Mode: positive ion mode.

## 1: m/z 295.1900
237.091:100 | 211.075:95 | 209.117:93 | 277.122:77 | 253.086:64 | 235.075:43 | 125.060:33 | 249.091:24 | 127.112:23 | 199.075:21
Best ion formula, uncertain: C17H27O4+. Much of the strong signal is not assigned to this ion. Retention 2.9 min.

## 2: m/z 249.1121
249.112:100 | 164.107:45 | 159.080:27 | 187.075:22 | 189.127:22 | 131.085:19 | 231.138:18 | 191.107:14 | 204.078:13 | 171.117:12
Composition C14H17O4+; not identified further. Retention 2.9 min.
Peak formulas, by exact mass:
- 131.085 C10H11+
- 159.080 C11H11O+ (C3H6O3 lost)
- 171.117 C13H15+ (CH2O4 lost)
- 187.075 C12H11O2+ (C2H6O2 lost)
- 191.107 C12H15O2+ (C2H2O2 lost)
- 204.078 C12H12O3+•
- 249.112 precursor

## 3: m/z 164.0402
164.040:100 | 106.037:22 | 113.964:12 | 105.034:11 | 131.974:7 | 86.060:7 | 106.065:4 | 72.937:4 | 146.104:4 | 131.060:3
Fragments with one fitting formula: 131.060 C8H7N2+. Retention 3.0 min.

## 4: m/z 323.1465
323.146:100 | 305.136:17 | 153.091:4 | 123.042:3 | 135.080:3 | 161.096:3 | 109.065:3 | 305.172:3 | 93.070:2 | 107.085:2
Best ion formula, uncertain: C15H24NaO6+. Retention 3.0 min.
Peak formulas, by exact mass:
- 93.070 C7H9+
- 107.085 C8H11+
- 109.065 C7H9O+
- 123.042 C5H8NaO2+
- 135.080 C9H11O+
- 153.091 C9H13O2+
- 161.096 C11H13O+
- 305.136 C15H22NaO5+ (H2O lost)
- 323.146 precursor

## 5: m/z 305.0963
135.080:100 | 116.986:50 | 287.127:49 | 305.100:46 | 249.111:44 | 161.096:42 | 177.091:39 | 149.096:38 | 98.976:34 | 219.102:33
Fragments with one fitting formula: 149.096 C10H13O+, 135.080 C9H11O+. Retention 3.0 min.

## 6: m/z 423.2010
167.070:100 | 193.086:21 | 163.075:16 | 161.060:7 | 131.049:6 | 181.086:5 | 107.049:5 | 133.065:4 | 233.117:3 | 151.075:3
[M+H]+ of C22H30O8; best candidate, uncertain: 5,5'-Dimethoxysecoisolariciresinol, COc1cc(CC(CO)C(CO)Cc2cc(OC)c(O)c(OC)c2)cc(OC)c1O. Retention 3.2 min.
Structure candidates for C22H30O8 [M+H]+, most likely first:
- 5,5'-Dimethoxysecoisolariciresinol, COc1cc(CC(CO)C(CO)Cc2cc(OC)c(O)c(OC)c2)cc(OC)c1O (56%)
- COc1cc(CC(O)C(O)CC(O)CCc2cc(OC)c(O)c(OC)c2)ccc1O (4%)
- other (40%)
Peak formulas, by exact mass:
- 107.049 C7H7O+
- 131.049 C9H7O+
- 133.065 C9H9O+
- 161.060 C10H9O2+
- 163.075 C10H11O2+
- 167.070 C9H11O3+
- 181.086 C10H13O3+
- 193.086 C11H13O3+

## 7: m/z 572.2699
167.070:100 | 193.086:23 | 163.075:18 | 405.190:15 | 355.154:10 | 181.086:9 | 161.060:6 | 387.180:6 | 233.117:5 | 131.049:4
Tentatively Ssioriside, COc1cc(CC(CO)C(COC2OCC(O)C(O)C2O)Cc2cc(OC)c(O)c(OC)c2)cc(OC)c1O or a related isomer (C27H38O12, [M+NH4]+). Likely class: Lignan glycosides. Retention 3.2 min.
Structure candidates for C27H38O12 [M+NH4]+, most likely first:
- Ssioriside, COc1cc(CC(CO)C(COC2OCC(O)C(O)C2O)Cc2cc(OC)c(O)c(OC)c2)cc(OC)c1O (69%)
- other (31%)
Peak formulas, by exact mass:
- 131.049 C9H7O+
- 161.060 C10H9O2+
- 163.075 C10H11O2+
- 167.070 C9H11O3+
- 181.086 C10H13O3+
- 193.086 C11H13O3+
- 233.117 C14H17O3+
- 405.190 C22H29O7+

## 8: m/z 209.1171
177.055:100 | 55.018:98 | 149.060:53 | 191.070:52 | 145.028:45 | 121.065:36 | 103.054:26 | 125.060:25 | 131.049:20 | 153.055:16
Composition C12H17O3+; not identified further. A better scan would help confirm this. Retention 3.2 min.
Peak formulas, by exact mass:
- 55.018 C3H3O+
- 103.054 C8H7+
- 121.065 C8H9O+ (C4H8O2 lost)
- 125.060 C7H9O2+ (C5H8O lost)
- 131.049 C9H7O+ (C3H10O2 lost)
- 149.060 C9H9O2+ (C3H8O lost)
- 153.055 C8H9O3+ (C4H8 lost)

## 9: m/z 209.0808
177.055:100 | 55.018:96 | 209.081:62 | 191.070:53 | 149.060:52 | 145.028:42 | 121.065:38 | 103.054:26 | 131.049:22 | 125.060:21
[M+H]+ of C11H12O4, probably Sinapaldehyde, COc1cc(C=CC=O)cc(OC)c1O. Likely class: Phenols. Retention 3.2 min.
Structure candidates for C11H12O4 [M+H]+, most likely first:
- Sinapaldehyde, COc1cc(C=CC=O)cc(OC)c1O (85%)
- other (15%)
Peak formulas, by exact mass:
- 55.018 C3H3O+
- 103.054 C8H7+
- 121.065 C8H9O+ (C3H4O3 lost)
- 125.060 C7H9O2+ (C4H4O2 lost)
- 131.049 C9H7O+ (C2H6O3 lost)
- 145.028 C9H5O2+ (C2H8O2 lost)
- 149.060 C9H9O2+ (C2H4O2 lost)
- 177.055 C10H9O3+ feruloyl acylium
- 191.070 C11H11O3+ (H2O lost)
- 209.081 precursor

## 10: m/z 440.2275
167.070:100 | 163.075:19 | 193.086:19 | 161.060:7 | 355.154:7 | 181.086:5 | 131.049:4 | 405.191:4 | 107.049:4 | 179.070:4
[M+NH4]+ of C22H30O8; best candidate, uncertain: 5,5'-Dimethoxysecoisolariciresinol, COc1cc(CC(CO)C(CO)Cc2cc(OC)c(O)c(OC)c2)cc(OC)c1O. Retention 3.3 min.
Structure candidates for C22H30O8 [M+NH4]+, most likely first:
- 5,5'-Dimethoxysecoisolariciresinol, COc1cc(CC(CO)C(CO)Cc2cc(OC)c(O)c(OC)c2)cc(OC)c1O (54%)
- other (46%)
Peak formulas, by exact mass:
- 107.049 C7H7O+
- 131.049 C9H7O+
- 161.060 C10H9O2+
- 163.075 C10H11O2+
- 167.070 C9H11O3+
- 181.086 C10H13O3+
- 193.086 C11H13O3+
- 355.154 C21H23O5+ (CH11NO3 lost)
- 405.191 C22H29O7+ (H2O + NH3 lost)

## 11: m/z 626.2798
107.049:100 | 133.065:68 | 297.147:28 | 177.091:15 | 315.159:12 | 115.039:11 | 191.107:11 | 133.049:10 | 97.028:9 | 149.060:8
Tentatively O=C(CCc1ccc(O)cc1)CC(CCc1ccc(O)cc1)OC1OCC(O)C(OC2OC(CO)C(O)C(O)C2O)C1O or a related isomer (C30H40O13, [M+NH4]+). Likely class: Diarylheptanoids. Retention 3.4 min.
Structure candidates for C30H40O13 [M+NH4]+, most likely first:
- O=C(CCc1ccc(O)cc1)CC(CCc1ccc(O)cc1)OC1OC(CO)C(O)C(O)C1OC1OCC(O)(CO)C1O (5%)
- O=C(CCc1ccc(O)cc1)CC(CCc1ccc(O)cc1)OC1OC(COC2OC(CO)C(O)C2O)C(O)C(O)C1O (4%)
- O=C(CCc1ccc(O)cc1)CC(CCc1ccc(O)cc1)OC1OC(COC2OCC(O)(CO)C2O)C(O)C(O)C1O (4%)
- O=C(CCc1ccc(O)cc1)CC(CCc1ccc(O)cc1)OC1OCC(O)C(OC2OC(CO)C(O)C(O)C2O)C1O (3%)
- other (84%)
Peak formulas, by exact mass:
- 97.028 C5H5O2+
- 107.049 C7H7O+
- 115.039 C5H7O3+
- 133.049 C5H9O4+
- 133.065 C9H9O+
- 149.060 C9H9O2+
- 177.091 C11H13O2+
- 191.107 C12H15O2+
- 297.147 C19H21O3+
- 315.159 C19H23O4+

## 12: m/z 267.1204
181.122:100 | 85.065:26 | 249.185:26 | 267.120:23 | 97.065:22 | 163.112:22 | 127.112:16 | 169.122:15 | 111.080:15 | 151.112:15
Best ion formula, uncertain: C12H20NaO5+. A better scan would help confirm this. Retention 3.4 min.
Peak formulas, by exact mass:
- 85.065 C5H9O+
- 97.065 C6H9O+
- 111.080 C7H11O+
- 127.112 C8H15O+
- 151.112 C10H15O+
- 163.112 C11H15O+
- 169.122 C10H17O2+ (C2H3NaO3 lost)
- 181.122 C11H17O2+ (CH3NaO3 lost)
- 267.120 precursor

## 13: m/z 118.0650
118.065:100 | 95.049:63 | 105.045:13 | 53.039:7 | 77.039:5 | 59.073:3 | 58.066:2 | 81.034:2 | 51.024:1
Best ion formula, uncertain: C8H8N+. Retention 3.4 min.

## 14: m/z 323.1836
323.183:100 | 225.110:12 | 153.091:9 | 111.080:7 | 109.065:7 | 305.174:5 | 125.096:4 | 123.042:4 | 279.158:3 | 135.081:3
Precursor loses H2O to 305.174. Fragments with one fitting formula: 153.091 C9H13O2+, 135.081 C9H11O+, 125.096 C8H13O+, 111.080 C7H11O+, 109.065 C7H9O+. Ranked ion formulas (unconfirmed): C16H28NaO5+ (score 0.17, explains 94%). Retention 3.5 min.

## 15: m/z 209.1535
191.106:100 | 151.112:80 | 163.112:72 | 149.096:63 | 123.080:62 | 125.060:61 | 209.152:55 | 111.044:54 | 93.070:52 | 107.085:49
Composition C13H21O2+; not identified further. Retention 3.5 min.
Peak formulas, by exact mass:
- 93.070 C7H9+
- 107.085 C8H11+
- 111.044 C6H7O2+ (C7H14 lost)
- 123.080 C8H11O+ (C5H10O lost)
- 125.060 C7H9O2+ (C6H12 lost)
- 149.096 C10H13O+ (C3H8O lost)
- 151.112 C10H15O+ (C3H6O lost)
- 163.112 C11H15O+ (C2H6O lost)
- 209.152 precursor

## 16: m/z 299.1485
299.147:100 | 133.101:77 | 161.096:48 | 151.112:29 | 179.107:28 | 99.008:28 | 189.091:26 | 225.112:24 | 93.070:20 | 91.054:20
Likely formula C15H22O6 ([M+H]+, ion C15H23O6+). Retention 3.5 min.
Peak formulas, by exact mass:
- 91.054 C7H7+
- 93.070 C7H9+
- 99.008 C4H3O3+
- 133.101 C10H13+
- 151.112 C10H15O+
- 161.096 C11H13O+
- 179.107 C11H15O2+
- 189.091 C12H13O2+
- 225.112 C12H17O4+ (C3H6O2 lost)
- 299.147 precursor

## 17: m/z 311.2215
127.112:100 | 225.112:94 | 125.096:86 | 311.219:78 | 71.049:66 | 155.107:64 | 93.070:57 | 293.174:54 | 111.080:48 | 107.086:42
Ranked ion formulas (unconfirmed): C18H31O4+ (score 0.84, explains 91%). Assuming C18H31O4+: fragments: 225.112 C12H17O4+, 155.107 C9H15O2+, 127.112 C8H15O+, 125.096 C8H13O+, 111.080 C7H11O+, 107.086 C8H11+, 93.070 C7H9+, 71.049 C4H7O+. Retention 3.6 min.

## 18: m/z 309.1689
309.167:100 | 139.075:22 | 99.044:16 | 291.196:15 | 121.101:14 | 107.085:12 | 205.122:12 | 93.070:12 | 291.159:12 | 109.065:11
Precursor loses H2O to 291.159. Fragments with one fitting formula: 139.075 C8H11O2+, 109.065 C7H9O+, 107.085 C8H11+, 99.044 C5H7O2+, 93.070 C7H9+. Retention 3.6 min.

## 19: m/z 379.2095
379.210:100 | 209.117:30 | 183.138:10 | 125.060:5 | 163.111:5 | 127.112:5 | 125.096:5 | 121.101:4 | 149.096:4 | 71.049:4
Best ion formula, uncertain: C19H32NaO6+. This ion alone may not settle the call. Retention 3.6 min.
Peak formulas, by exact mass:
- 71.049 C4H7O+
- 125.060 C7H9O2+
- 125.096 C8H13O+
- 127.112 C8H15O+
- 149.096 C10H13O+
- 163.111 C11H15O+
- 183.138 C11H19O2+
- 209.117 C12H17O3+
- 379.210 precursor

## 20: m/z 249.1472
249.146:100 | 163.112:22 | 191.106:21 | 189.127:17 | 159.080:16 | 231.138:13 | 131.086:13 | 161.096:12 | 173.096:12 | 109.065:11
Precursor loses H2O to 231.138, C2H4O2 to 189.127. Fragments with one fitting formula: 163.112 C11H15O+, 131.086 C10H11+, 109.065 C7H9O+. Retention 3.6 min.

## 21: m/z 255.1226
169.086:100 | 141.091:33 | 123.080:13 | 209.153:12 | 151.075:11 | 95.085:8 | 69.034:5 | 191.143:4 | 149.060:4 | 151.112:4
Likely formula C13H18O5 ([M+H]+, ion C13H19O5+). Retention 3.6 min.
Peak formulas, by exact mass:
- 69.034 C4H5O+
- 95.085 C7H11+
- 123.080 C8H11O+
- 141.091 C8H13O2+
- 151.075 C9H11O2+
- 169.086 C9H13O3+ (C4H6O2 lost)

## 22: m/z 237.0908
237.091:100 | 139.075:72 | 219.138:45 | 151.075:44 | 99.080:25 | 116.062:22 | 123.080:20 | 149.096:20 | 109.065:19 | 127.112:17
Best ion formula, uncertain: C16H13O2+. Retention 3.6 min.

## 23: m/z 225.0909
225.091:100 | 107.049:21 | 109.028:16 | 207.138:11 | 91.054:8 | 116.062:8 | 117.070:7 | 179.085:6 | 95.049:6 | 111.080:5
Likely formula C15H12O2 ([M+H]+, ion C15H13O2+). Retention 3.7 min.
Peak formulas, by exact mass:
- 91.054 C7H7+
- 95.049 C6H7O+
- 107.049 C7H7O+
- 109.028 C6H5O2+
- 116.062 C9H8+•
- 117.070 C9H9+
- 179.085 C14H11+ (CH2O2 lost)
- 225.091 precursor

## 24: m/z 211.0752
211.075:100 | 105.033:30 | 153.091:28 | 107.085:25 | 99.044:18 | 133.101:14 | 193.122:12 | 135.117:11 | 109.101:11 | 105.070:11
Likely formula C14H10O2 ([M+H]+, ion C14H11O2+). Retention 3.7 min.

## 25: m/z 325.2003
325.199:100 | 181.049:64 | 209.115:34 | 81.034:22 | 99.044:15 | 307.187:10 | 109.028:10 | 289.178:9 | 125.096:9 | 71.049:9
Fragments with one fitting formula: 125.096 C8H13O+, 109.028 C6H5O2+, 99.044 C5H7O2+, 81.034 C5H5O+, 71.049 C4H7O+. Retention 3.7 min.

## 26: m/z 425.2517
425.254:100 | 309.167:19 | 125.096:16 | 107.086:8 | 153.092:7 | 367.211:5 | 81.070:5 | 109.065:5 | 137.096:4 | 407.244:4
Fragments with one fitting formula: 137.096 C9H13O+, 125.096 C8H13O+, 109.065 C7H9O+, 107.086 C8H11+, 81.070 C6H9+. Ranked ion formulas (unconfirmed): C21H38NaO7+ (score 0.11, explains 78%). Retention 3.7 min.

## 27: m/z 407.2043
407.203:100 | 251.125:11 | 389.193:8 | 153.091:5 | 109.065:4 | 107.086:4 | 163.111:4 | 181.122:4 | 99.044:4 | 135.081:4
Best ion formula, uncertain: C20H32NaO7+. Retention 3.8 min.
Peak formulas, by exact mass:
- 99.044 C5H7O2+
- 107.086 C8H11+
- 109.065 C7H9O+
- 135.081 C9H11O+
- 153.091 C9H13O2+
- 163.111 C11H15O+
- 181.122 C11H17O2+
- 251.125 C12H20NaO4+
- 389.193 C20H30NaO6+ (H2O lost)
- 407.203 precursor

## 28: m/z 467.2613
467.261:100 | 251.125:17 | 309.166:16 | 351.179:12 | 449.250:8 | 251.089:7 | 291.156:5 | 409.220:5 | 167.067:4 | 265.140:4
Likely formula C23H40O8 ([M+Na]+, ion C23H40NaO8+). A better scan would help confirm this. Retention 3.8 min.
Peak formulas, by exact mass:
- 167.067 C7H12NaO3+
- 251.089 C11H16NaO5+
- 251.125 C12H20NaO4+
- 265.140 C13H22NaO4+
- 291.156 C15H24NaO4+
- 309.166 C15H26NaO5+
- 409.220 C20H34NaO7+ (C3H6O lost)
- 449.250 C23H38NaO7+ (H2O lost)
- 467.261 precursor

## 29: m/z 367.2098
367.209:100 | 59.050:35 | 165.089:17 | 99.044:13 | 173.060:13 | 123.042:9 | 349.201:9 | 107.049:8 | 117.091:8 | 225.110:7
Fragments with one fitting formula: 117.091 C6H13O2+, 107.049 C7H7O+, 99.044 C5H7O2+, 59.050 C3H7O+. Ranked ion formulas (unconfirmed): C18H32NaO6+ (score 0.21, explains 91%). Retention 3.8 min.

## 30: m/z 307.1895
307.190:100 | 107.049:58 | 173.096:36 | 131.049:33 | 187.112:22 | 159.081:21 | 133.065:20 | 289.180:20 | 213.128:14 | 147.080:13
Best ion formula, uncertain: C18H27O4+. Retention 3.9 min.
Peak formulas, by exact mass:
- 107.049 C7H7O+
- 131.049 C9H7O+
- 133.065 C9H9O+
- 147.080 C10H11O+
- 159.081 C11H11O+
- 173.096 C12H13O+
- 187.112 C13H15O+
- 213.128 C15H17O+ (C3H10O3 lost)
- 289.180 C18H25O3+ (H2O lost)
- 307.190 precursor

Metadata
Source given for the study: environmental samples
MS platform: Q Exactive
Sample: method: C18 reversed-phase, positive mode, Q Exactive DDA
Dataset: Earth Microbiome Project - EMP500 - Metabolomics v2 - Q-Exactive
